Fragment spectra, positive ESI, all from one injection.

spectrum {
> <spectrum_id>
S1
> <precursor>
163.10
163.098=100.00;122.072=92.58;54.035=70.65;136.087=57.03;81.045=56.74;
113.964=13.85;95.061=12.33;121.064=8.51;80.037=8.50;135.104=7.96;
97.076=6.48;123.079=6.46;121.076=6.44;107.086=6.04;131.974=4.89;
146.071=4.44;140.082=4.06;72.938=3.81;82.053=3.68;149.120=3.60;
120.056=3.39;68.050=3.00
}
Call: Small ions: 122.072 C6H8N3+, 121.076 C7H9N2+, 107.086 C8H11+, 95.061 C5H7N2+, 81.045 C4H5N2+. Retention 10.5 min.

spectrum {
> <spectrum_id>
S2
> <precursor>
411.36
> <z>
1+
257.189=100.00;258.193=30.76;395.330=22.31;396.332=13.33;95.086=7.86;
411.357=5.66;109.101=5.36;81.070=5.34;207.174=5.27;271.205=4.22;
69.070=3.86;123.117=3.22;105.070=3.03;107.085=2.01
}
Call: Small ions: 109.101 C8H13+, 95.086 C7H11+, 81.070 C6H9+. Retention 10.5 min.

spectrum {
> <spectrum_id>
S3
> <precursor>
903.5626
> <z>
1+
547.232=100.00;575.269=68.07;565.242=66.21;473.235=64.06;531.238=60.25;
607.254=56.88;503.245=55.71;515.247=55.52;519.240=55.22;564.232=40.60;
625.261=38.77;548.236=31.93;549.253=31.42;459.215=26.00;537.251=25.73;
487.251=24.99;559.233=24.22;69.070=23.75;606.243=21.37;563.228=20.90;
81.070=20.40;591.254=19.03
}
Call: Small ions: 81.070 C6H9+, 69.070 C5H9+. Retention 10.4 min.

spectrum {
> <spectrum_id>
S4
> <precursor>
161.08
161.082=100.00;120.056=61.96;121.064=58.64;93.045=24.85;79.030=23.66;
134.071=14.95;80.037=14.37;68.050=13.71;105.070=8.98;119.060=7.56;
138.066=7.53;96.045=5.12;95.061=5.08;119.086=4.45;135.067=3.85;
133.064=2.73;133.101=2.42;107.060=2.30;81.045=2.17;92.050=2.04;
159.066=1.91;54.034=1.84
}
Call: Small ions: 134.071 C7H8N3+, 96.045 C5H6NO+, 95.061 C5H7N2+, 93.045 C5H5N2+, 79.030 C4H3N2+, 68.050 C4H6N+. Retention 10.4 min.

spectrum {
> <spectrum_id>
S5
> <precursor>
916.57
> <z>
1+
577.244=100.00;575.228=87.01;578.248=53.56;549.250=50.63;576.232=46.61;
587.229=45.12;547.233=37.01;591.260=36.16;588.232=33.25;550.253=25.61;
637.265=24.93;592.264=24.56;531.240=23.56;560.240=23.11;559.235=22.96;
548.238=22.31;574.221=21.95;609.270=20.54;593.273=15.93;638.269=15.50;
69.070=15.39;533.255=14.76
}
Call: Small ions: 69.070 C5H9+. Retention 10.5 min.

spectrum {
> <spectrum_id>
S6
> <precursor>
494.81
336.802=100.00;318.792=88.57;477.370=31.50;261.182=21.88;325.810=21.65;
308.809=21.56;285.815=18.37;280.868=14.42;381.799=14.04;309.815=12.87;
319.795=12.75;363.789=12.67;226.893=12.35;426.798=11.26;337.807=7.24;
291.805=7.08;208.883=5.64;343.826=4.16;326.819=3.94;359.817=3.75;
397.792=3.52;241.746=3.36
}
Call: Likely inorganic or metal-containing ion. Retention 10.5 min.

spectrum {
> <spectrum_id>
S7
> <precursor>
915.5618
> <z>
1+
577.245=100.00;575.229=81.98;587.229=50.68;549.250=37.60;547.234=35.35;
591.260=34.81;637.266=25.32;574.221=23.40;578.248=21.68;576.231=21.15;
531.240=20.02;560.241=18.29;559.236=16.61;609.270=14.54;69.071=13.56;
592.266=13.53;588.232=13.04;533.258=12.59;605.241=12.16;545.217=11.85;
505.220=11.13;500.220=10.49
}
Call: Small ions: 69.071 C5H9+. Retention 10.5 min.

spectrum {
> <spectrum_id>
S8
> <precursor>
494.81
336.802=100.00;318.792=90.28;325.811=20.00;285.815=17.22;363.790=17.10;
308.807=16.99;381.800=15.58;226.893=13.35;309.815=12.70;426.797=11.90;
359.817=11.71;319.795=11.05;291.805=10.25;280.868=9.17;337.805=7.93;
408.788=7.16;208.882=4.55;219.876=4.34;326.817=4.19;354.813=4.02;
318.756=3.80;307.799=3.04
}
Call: Likely inorganic or metal-containing ion. Retention 10.4 min.

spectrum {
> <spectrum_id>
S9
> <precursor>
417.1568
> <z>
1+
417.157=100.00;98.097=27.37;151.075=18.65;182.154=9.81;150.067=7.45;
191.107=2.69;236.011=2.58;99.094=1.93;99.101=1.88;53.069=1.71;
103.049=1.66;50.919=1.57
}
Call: Small ions: 98.097 C6H12N+. Retention 10.5 min.

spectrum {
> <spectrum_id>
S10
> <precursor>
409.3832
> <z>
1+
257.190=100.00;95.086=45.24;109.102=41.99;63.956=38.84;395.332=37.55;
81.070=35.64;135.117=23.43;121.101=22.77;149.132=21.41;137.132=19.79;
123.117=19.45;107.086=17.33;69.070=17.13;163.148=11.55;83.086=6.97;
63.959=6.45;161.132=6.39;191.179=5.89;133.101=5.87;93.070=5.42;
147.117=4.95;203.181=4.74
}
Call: Small ions: 163.148 C12H19+, 161.132 C12H17+, 149.132 C11H17+, 137.132 C10H17+, 123.117 C9H15+, 109.102 C8H13+, 107.086 C8H11+, 95.086 C7H11+, 93.070 C7H9+, 83.086 C6H11+, 81.070 C6H9+, 69.070 C5H9+. Retention 10.5 min.

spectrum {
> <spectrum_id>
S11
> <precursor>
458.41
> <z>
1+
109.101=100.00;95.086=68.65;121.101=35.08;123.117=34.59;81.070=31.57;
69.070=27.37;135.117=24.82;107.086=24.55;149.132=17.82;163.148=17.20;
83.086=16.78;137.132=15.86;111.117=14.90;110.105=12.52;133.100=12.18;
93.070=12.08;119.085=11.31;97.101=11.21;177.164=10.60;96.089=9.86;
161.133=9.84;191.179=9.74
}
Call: Small ions: 163.148 C12H19+, 161.133 C12H17+, 149.132 C11H17+, 137.132 C10H17+, 123.117 C9H15+, 119.085 C9H11+, 111.117 C8H15+, 109.101 C8H13+, 107.086 C8H11+, 97.101 C7H13+, 95.086 C7H11+, 93.070 C7H9+, 83.086 C6H11+, 81.070 C6H9+, 69.070 C5H9+. Retention 10.5 min.

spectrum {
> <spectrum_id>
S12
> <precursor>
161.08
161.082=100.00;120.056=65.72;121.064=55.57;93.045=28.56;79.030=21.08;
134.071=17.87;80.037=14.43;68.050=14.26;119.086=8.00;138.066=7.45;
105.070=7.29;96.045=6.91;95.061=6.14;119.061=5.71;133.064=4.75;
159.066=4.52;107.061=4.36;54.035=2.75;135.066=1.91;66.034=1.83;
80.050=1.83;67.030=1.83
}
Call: Small ions: 107.061 C6H7N2+, 96.045 C5H6NO+, 95.061 C5H7N2+, 93.045 C5H5N2+, 79.030 C4H3N2+, 68.050 C4H6N+. Retention 10.5 min.

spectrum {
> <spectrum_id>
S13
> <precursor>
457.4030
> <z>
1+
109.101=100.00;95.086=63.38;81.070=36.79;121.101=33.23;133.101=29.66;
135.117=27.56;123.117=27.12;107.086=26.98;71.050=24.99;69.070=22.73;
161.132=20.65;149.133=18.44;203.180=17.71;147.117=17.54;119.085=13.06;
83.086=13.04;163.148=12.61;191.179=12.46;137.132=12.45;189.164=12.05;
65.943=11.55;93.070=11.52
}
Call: Small ions: 163.148 C12H19+, 161.132 C12H17+, 149.133 C11H17+, 137.132 C10H17+, 123.117 C9H15+, 119.085 C9H11+, 109.101 C8H13+, 107.086 C8H11+, 95.086 C7H11+, 93.070 C7H9+, 83.086 C6H11+, 81.070 C6H9+, 71.050 C4H7O+, 69.070 C5H9+. Retention 10.5 min.

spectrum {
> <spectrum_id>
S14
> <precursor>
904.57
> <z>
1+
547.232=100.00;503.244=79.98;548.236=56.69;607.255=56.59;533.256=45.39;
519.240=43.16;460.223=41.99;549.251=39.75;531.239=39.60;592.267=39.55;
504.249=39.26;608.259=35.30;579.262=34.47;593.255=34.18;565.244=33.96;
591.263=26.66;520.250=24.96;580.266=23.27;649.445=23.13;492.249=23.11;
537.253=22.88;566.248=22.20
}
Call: Likely formula C55H74N4O7 ([M+H]+, ion C55H75N4O7+). What was isolated is the M+1 isotope of that ion. Retention 10.5 min.

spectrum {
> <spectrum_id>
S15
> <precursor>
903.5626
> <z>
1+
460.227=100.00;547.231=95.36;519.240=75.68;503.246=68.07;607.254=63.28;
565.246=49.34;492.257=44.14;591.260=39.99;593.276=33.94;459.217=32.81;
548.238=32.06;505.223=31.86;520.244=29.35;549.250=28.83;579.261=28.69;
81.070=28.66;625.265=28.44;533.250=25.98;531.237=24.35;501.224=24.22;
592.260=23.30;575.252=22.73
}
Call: Small ions: 81.070 C6H9+. Retention 10.5 min.

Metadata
Species: Euphorbiaceae
Mass spectrometer: Q-Exactive Plus
Preparation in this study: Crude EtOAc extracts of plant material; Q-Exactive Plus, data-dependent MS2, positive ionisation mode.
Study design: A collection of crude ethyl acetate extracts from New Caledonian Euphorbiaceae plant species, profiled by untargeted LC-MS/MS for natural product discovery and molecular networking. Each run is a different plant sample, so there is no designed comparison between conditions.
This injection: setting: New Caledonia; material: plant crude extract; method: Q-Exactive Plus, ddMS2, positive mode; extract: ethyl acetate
Title: New Caledonian Euphorbiaceae part1
Repository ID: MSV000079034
